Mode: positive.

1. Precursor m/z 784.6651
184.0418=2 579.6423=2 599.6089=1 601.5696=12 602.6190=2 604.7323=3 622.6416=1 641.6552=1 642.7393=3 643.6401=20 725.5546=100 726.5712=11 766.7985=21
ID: Ion formula C46H90NO8+; adduct and structure open. A better scan would help confirm this. Much of the strong signal is not assigned to this ion. Retention 60.3 min.

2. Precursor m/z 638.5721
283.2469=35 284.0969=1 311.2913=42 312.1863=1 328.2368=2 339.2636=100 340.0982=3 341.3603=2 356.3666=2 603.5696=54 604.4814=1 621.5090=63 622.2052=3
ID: Ion formula C39H76NO5+; adduct and structure open. A better scan would help confirm this. Much of the strong signal is not assigned to this ion. Retention 60.3 min.

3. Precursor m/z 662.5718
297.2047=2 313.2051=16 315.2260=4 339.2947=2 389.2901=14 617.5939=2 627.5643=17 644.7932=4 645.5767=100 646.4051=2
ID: Ion formula probably C41H76NO5+. Much of the strong signal is not assigned to this ion. Retention 59.8 min.

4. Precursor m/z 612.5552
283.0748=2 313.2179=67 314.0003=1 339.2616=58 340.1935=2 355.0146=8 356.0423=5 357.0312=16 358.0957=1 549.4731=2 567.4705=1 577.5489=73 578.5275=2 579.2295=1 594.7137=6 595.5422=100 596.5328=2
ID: Ion formula probably C37H74NO5+. A better scan would help confirm this. Much of the strong signal is not assigned to this ion. Retention 59.9 min.

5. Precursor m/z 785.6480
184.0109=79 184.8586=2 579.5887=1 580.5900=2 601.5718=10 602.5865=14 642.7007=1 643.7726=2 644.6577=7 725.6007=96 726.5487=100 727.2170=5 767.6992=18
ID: Ion formula probably C45H90N2O6P+. A better scan would help confirm this. Retention 60.2 min.

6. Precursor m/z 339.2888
93.0700=3 [C7H9+] 95.0857=16 [C7H11+] 97.0650=3 [C6H9O+] 97.1013=12 [C7H13+] 99.0806=1 [C6H11O+] 107.0856=5 [C8H11+] 109.1013=12 [C8H13+] 111.0806=2 [C7H11O+] 111.1169=5 [C8H15+] 121.1013=14 [C9H13+] 123.1169=5 [C9H15+] 125.0962=3 [C8H13O+] 125.1327=1 [C9H17+] 135.1169=13 [C10H15+] 137.1326=2 [C10H17+] 139.1118=3 [C9H15O+] 149.1325=8 [C11H17+] 151.1482=2 [C11H19+] 153.1275=2 [C10H17O+] 163.1480=3 [C12H19+] 165.1637=1 [C12H21+] 167.1432=1 [C11H19O+] 177.1641=1 [C13H21+] 191.1795=2 [C14H23+] 205.1947=1 [C15H25+] 247.2419=6 [C18H31+ (loss of C3H8O3)] 265.2527=7 [C18H33O+ (loss of C3H6O2)] 339.2896=100 [C21H39O3+ (precursor)]
ID: Likely formula C21H40O4 ([M+H-H2O]+, ion C21H39O3+). (p = 0.84). Retention 60.1 min.

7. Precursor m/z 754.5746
361.2698=2 362.3348=4 363.2946=26 364.2651=43 [C25H34NO+] 365.2522=8 366.2602=2 386.3143=1 388.2573=2 389.3179=1 390.3006=10 [C24H40NO3+] 391.3512=19 392.2855=100 393.2693=16 394.2711=7 416.3827=1 571.4902=4 613.5876=52 614.5391=1 630.5735=1 694.7228=3 695.5237=25 [C40H74NO6P+•] 710.5859=7 [C42H81NO5P+ (loss of CO2)] 711.6316=8 736.5930=27
ID: Ion formula probably C43H81NO7P+. Class: Glycerophospholipids. (p = 0.80). Retention 59.8 min.

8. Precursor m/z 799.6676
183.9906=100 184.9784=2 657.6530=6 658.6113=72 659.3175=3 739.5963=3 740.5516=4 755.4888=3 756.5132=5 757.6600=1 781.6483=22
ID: Ion formula probably C46H92N2O6P+. A better scan would help confirm this. Retention 60.3 min.

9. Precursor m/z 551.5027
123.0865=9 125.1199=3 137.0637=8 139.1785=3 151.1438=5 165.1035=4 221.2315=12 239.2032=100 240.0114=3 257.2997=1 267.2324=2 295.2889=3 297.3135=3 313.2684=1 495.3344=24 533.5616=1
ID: Ion formula C35H67O4+; adduct and structure open. A better scan would help confirm this. Retention 59.6 min.

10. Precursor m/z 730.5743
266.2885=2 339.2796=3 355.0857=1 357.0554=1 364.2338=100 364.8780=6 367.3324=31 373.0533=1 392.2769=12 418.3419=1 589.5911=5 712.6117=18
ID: Ion formula probably C41H81NO7P+. A better scan would help confirm this. Retention 59.7 min.

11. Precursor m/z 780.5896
294.2730=1 361.2769=18 [C26H35N+•] 364.3350=3 389.3082=41 [C28H39N+•] 390.2906=2 392.2732=100 393.0014=4 417.3204=2 420.3121=86 [C25H42NO4+] 421.2567=2 639.5999=7 721.6102=2 736.5654=1 762.6125=24
ID: Ion formula C45H83NO7P+; adduct and structure open. Class: Glycerophospholipids. A better scan would help confirm this. (p = 0.93). Retention 60.4 min.

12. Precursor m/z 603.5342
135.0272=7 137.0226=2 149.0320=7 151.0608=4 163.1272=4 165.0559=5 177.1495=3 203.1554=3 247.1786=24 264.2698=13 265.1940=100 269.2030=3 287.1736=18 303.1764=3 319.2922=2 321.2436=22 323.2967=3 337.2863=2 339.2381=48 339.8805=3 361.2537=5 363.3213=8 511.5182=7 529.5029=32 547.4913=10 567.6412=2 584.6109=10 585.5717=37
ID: Ion formula probably C39H71O4+. Retention 60.4 min.

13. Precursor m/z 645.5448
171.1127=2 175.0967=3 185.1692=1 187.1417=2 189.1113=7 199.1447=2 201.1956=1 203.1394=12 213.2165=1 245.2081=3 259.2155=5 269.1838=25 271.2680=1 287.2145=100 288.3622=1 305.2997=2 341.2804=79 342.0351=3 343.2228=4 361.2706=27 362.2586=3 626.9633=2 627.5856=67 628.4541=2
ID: Ion formula C41H73O5+; adduct and structure open. A better scan would help confirm this. Much of the strong signal is not assigned to this ion. Retention 60.5 min.

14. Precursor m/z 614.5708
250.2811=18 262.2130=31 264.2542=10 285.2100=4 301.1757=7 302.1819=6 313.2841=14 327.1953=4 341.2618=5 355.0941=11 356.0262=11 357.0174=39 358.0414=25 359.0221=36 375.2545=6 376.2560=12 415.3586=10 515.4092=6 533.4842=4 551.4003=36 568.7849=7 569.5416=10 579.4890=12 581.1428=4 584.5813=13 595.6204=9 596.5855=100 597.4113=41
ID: Ion formula probably C37H76NO5+. A better scan would help confirm this. Much of the strong signal is not assigned to this ion. Retention 59.6 min.

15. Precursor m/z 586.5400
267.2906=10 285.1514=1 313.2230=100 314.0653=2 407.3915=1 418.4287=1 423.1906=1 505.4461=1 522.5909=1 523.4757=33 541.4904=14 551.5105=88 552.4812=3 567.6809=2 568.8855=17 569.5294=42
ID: Ion formula probably C35H72NO5+. Retention 59.6 min.

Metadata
Sample origin: Mus musculus
Mass spectrometer: LTQ Orbitrap Velos Pro
Study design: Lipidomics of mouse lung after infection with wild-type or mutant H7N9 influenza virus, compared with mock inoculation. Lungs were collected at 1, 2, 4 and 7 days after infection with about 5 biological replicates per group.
Material: lung
Method: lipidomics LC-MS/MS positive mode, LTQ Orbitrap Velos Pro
Time: 1 days
Dataset: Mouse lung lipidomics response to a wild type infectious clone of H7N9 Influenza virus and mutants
